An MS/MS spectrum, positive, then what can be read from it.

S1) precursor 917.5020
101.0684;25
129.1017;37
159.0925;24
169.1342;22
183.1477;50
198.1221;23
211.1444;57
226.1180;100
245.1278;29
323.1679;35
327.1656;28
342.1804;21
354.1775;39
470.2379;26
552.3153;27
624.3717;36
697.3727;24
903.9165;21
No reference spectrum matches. No confident formula. Fragments with one fitting formula: 169.1342 C9H17N2O+. Elutes at 4.9 min.

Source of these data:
Sample origin: Homo sapiens
Mass spectrometer: maXis
Extract: methanol-water (4:1)
Method: positive ESI, C18 RP-UPLC, maXis Impact, 5 uL injection
Material: breast milk
Clinical group: healthy
